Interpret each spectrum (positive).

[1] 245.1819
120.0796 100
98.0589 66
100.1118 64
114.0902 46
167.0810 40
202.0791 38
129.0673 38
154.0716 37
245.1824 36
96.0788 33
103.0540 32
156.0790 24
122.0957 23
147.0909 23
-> Fragments with one fitting formula: 100.1118 C6H14N+. Tentative formulas, best first: C12H25N2O3+ (score 0.10, explains 65%). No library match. Retention time: 2.2 min.

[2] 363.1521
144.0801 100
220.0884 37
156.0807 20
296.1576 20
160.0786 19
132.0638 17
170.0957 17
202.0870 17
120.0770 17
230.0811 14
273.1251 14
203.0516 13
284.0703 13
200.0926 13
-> Ion formula probably C18H23N2O6+. Another ion of the same compound would help confirm this. Retention time: 2.0 min.
Annotated peaks: 132.0638: C5H10NO3+; 144.0801: C10H10N+; 156.0807: C11H10N+; 170.0957: C12H12N+; 202.0870: C12H12NO2+; 203.0516: C8H11O6+; 230.0811: C13H12NO3+

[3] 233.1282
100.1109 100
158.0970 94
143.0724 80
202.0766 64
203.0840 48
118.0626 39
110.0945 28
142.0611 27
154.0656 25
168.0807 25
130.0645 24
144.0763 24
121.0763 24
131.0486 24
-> Ion formula probably C13H17N2O2+. Another ion of the same compound would help confirm this. Retention time: 3.6 min.

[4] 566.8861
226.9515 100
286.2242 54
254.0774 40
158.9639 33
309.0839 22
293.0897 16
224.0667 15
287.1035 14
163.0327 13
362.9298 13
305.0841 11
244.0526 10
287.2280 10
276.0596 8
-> Reads as inorganic or metal-containing ion. A better scan would help confirm this. Retention time: 1.6 min.

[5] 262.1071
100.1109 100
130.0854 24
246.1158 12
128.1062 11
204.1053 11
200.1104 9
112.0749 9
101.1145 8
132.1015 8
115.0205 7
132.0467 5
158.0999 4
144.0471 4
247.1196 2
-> Fragments with one fitting formula: 100.1109 C6H14N+. Tentative formulas, best first: C11H20NO4S+ (score 0.18, explains 85%). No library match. Retention time: 3.5 min.

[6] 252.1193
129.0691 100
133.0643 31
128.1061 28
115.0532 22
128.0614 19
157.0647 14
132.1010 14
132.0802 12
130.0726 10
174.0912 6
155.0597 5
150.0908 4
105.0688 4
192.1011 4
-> Ion formula probably C13H18NO4+. Another ion of the same compound would help confirm this. Retention time: 4.1 min.
Annotated peaks: 105.0688: C8H9+; 115.0532: C9H7+; 128.1061: C7H14NO+; 129.0691: C10H9+; 132.0802: C9H10N+; 132.1010: C6H14NO2+; 133.0643: C9H9O+; 150.0908: C9H12NO+; 157.0647: C11H9O+ (C2H9NO3 lost); 174.0912: C11H12NO+ (C2H6O3 lost)

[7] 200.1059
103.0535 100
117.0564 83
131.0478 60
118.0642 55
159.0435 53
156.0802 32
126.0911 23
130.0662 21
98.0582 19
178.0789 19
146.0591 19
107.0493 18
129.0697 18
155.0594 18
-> C13H14NO+; most likely C13H13NO as [M+H]+. No structure assigned. Retention time: 3.7 min.
Annotated peaks: 98.0582: C5H8NO+; 103.0535: C8H7+ (C5H7NO lost); 107.0493: C7H7O+ (C6H7N lost); 118.0642: C8H8N+ (C5H6O lost); 129.0697: C10H9+ (C3H5NO lost); 130.0662: C9H8N+ (C4H6O lost); 131.0478: C9H7O+ (C4H7N lost); 146.0591: C9H8NO+ (C4H6 lost); 156.0802: C11H10N+ (C2H4O lost)

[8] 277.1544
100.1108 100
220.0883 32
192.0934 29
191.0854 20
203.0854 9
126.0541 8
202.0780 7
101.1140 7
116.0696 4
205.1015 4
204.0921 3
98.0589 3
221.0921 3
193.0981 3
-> Reads as calcium adduct ion (CaC11H27NO4+). Retention time: 2.0 min.

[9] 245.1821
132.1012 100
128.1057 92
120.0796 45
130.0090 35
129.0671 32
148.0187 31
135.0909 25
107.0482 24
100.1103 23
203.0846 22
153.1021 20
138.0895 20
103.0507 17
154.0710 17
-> Fragments with one fitting formula: 100.1103 C6H14N+. Formula: undetermined. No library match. Retention time: 4.0 min.

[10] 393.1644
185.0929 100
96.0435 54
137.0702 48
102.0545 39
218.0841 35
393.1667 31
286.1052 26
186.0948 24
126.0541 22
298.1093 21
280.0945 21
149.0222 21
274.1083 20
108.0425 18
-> Fragments with one fitting formula: 102.0545 C4H8NO2+. Tentative formulas, best first: C16H29N2O7S+ (score 0.18, explains 97%). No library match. Retention time: 3.7 min.

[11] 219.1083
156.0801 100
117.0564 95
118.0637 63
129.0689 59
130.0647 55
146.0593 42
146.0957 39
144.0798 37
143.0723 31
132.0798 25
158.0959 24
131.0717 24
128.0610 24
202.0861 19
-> C12H15N2O2+; most likely C12H14N2O2 as [M+H]+. No structure assigned. Retention time: 3.1 min.
Annotated peaks: 118.0637: C8H8N+; 129.0689: C10H9+ (C2H6N2O2 lost); 130.0647: C9H8N+ (C3H7NO2 lost); 132.0798: C9H10N+ (C3H5NO2 lost); 144.0798: C10H10N+ (C2H5NO2 lost); 146.0593: C9H8NO+ (C3H7NO lost); 146.0957: C10H12N+ (C2H3NO2 lost); 156.0801: C11H10N+ (CH5NO2 lost); 158.0959: C11H12N+ (CH3NO2 lost); 202.0861: C12H12NO2+ (NH3 lost)

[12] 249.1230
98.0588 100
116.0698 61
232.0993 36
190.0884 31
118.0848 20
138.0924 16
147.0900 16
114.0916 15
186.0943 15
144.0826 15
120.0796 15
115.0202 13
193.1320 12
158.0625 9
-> Neutral losses: C5H7NO3 to 120.0796. Fragments with one fitting formula: 138.0924 C8H12NO+, 118.0848 C5H12NO2+, 116.0698 C5H10NO2+. Tentative formulas, best first: C10H21N2O3S+ (score 0.42, explains 93%). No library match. Retention time: 1.7 min.

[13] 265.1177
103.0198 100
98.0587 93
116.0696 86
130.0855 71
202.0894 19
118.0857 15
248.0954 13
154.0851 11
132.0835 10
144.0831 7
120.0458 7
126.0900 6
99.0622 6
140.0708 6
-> Ion formula probably C10H21N2O4S+. A better scan would help confirm this. Retention time: 1.7 min.
Annotated peaks: 98.0587: C5H8NO+; 103.0198: C4H7OS+; 116.0696: C5H10NO2+; 118.0857: C5H12NO2+; 120.0458: C4H10NOS+; 126.0900: C7H12NO+; 130.0855: C6H12NO2+; 132.0835: C6H14NS+; 140.0708: C7H10NO2+; 144.0831: C7H14NS+; 154.0851: C8H12NO2+; 202.0894: C9H16NO2S+ (CH5NO2 lost); 248.0954: C10H18NO4S+ (NH3 lost)

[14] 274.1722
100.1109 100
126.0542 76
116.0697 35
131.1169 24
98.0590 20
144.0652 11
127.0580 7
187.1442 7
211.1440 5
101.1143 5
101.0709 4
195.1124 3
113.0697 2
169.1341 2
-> Fragments with one fitting formula: 116.0697 C5H10NO2+, 100.1109 C6H14N+. Formula: undetermined. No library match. Retention time: 2.1 min.

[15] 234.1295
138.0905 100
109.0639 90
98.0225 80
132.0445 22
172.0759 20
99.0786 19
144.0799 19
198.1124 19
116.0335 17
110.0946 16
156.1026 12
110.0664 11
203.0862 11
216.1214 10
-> C10H20NO5+; most likely C10H19NO5 as [M+H]+. No structure assigned. A better scan would help confirm this. Retention time: 2.2 min.
Structure candidates for C10H19NO5 [M+H]+, most likely first: CC(O)C(C)(C)C(O)C(=O)NCCC(=O)O 0.19; something else 0.81
Annotated peaks: 98.0225: C4H4NO2+; 99.0786: C6H11O+; 109.0639: C7H9O+; 110.0946: C7H12N+; 116.0335: C4H6NO3+; 132.0445: C8H6NO+; 138.0905: C8H12NO+ (C2H8O4 lost); 144.0799: C10H10N+ (H10O5 lost); 156.1026: C8H14NO2+ (C2H6O3 lost); 198.1124: C10H16NO3+ (2 H2O lost); 216.1214: C10H18NO4+ (H2O lost)

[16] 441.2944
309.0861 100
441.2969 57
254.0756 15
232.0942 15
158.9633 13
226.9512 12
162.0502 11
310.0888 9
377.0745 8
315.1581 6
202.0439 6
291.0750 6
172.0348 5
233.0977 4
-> Ion formula probably C26H42NaO4+. The call may need more than this one scan. Some main peaks are unassigned, so the spectrum may be mixed. Retention time: 1.5 min.

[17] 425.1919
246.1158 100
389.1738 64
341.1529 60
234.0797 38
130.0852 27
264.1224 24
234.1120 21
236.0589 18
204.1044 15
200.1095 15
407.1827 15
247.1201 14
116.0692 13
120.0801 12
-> Neutral losses: H2O to 407.1827, 2 H2O to 389.1738. Fragments with one fitting formula: 116.0692 C5H10NO2+. Tentative formulas, best first: C17H33N2O8S+ (score 0.11, explains 100%). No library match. Retention time: 4.0 min.

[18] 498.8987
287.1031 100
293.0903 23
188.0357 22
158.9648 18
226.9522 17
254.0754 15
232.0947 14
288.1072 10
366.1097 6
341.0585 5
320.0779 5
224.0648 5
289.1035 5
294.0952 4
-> Reads as inorganic or metal-containing ion. A better scan would help confirm this. Retention time: 1.6 min.

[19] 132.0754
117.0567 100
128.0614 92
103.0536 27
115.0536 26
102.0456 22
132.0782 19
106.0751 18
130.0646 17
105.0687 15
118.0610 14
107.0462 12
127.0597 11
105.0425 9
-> Ion formula probably C4H10N3O2+. Some main peaks are unassigned, so the spectrum may be mixed. Retention time: 1.8 min.

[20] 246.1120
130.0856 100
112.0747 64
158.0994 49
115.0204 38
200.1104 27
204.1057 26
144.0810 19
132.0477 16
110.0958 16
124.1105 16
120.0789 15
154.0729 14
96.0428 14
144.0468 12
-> Ion formula C14H16NO3+; adduct and structure open. A better scan would help confirm this. Retention time: 3.6 min.
Annotated peaks: 96.0428: C5H6NO+; 110.0958: C7H12N+; 112.0747: C6H10NO+; 120.0789: C8H10N+; 130.0856: C6H12NO2+; 144.0810: C10H10N+

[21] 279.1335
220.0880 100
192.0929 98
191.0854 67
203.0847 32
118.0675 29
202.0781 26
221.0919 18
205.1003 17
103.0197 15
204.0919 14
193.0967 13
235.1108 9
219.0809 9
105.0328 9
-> Tentative formulas, best first: C11H23N2O4S+ (score 0.35, explains 97%). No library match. Retention time: 3.3 min.

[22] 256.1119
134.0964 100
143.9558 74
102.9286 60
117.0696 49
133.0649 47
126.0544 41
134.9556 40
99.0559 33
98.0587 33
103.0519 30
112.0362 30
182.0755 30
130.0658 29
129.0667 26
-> Fragments with one fitting formula: 99.0559 C4H7N2O+. Formula: undetermined. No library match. Retention time: 1.9 min.

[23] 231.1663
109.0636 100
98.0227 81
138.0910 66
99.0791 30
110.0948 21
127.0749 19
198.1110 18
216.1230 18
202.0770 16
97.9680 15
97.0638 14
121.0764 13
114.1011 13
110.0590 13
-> Tentative formulas, best first: C11H23N2O3+ (score 0.11, explains 71%). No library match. Retention time: 2.0 min.

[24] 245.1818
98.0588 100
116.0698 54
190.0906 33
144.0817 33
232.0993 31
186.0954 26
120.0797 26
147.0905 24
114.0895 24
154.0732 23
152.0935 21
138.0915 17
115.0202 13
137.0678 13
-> Formula: undetermined. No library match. Retention time: 1.8 min.

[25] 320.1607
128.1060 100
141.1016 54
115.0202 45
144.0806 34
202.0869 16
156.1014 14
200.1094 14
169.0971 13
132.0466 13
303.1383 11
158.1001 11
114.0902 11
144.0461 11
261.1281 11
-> Ion formula probably C13H26N3O4S+. Retention time: 2.6 min.
Annotated peaks: 114.0902: C6H12NO+; 115.0202: C5H7OS+; 128.1060: C7H14NO+; 132.0466: C5H10NOS+; 141.1016: C7H13N2O+; 144.0461: C6H10NOS+; 144.0806: C10H10N+; 156.1014: C8H14NO2+; 158.1001: C8H16NS+; 169.0971: C8H13N2O2+; 200.1094: C10H18NOS+; 202.0869: C9H16NO2S+; 261.1281: C11H21N2O3S+ (C2H5NO lost); 303.1383: C13H23N2O4S+ (NH3 lost)

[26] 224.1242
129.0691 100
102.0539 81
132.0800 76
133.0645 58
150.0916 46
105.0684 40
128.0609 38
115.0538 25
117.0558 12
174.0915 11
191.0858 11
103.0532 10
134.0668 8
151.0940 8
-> Ion formula probably C12H18NO3+. A better scan would help confirm this. Retention time: 3.7 min.
Annotated peaks: 102.0539: C4H8NO2+; 103.0532: C8H7+; 105.0684: C8H9+; 115.0538: C9H7+; 129.0691: C10H9+ (C2H9NO3 lost); 132.0800: C9H10N+ (C3H8O3 lost); 133.0645: C9H9O+ (C3H9NO2 lost); 150.0916: C9H12NO+ (C3H6O2 lost); 174.0915: C11H12NO+ (CH6O2 lost)

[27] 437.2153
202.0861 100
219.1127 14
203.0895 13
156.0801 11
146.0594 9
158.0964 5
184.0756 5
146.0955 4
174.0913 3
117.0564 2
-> Ion formula probably C24H29N4O4+. Retention time: 2.6 min.
Annotated peaks: 146.0594: C9H8NO+; 156.0801: C11H10N+; 158.0964: C11H12N+; 184.0756: C12H10NO+; 202.0861: C12H12NO2+; 219.1127: C12H15N2O2+

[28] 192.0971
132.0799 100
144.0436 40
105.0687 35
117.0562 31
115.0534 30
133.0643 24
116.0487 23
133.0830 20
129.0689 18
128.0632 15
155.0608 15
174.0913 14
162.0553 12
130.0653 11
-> Ion formula probably C9H15NNaO2+. Another ion of the same compound would help confirm this. Retention time: 1.7 min.
Annotated peaks: 115.0534: C9H7+ (H8NNaO2 lost); 132.0799: C9H10N+ (H5NaO2 lost); 133.0643: C9H9O+ (H6NNaO lost)

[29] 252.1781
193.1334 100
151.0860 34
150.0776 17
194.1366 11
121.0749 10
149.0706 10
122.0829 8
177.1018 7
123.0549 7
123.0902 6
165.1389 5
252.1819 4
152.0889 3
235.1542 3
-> Ion formula probably C12H22N5O+. A better scan would help confirm this. Retention time: 3.7 min.
Structure candidates for C12H21N5O [M+H]+, most likely first: CC(C)C1C(=O)C(CCCNC(=N)N)=NC=C1N 0.13; CCC(C)c1ncc(CCCNC(=N)N)[nH]c1=O (in silico) 0.05; Arglecin, CC(C)Cc1ncc(CCCNC(=N)N)[nH]c1=O 0.04; something else 0.78
Annotated peaks: 121.0749: C7H9N2+; 123.0549: C6H7N2O+; 123.0902: C7H11N2+; 149.0706: C8H9N2O+; 150.0776: C6H8N5+; 151.0860: C8H11N2O+; 165.1389: C10H17N2+ (C2H5N3O lost); 177.1018: C10H13N2O+ (C2H9N3 lost); 193.1334: C11H17N2O+ (CH5N3 lost); 252.1819: C12H22N5O+ (precursor)

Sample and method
Sample origin: Photorhabdus or Xenorhabdus
MS platform: impact
Preparation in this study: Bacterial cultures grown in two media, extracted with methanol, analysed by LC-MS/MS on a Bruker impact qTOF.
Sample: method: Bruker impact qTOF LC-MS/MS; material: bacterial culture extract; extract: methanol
Project: PhotoXeno Thai screen
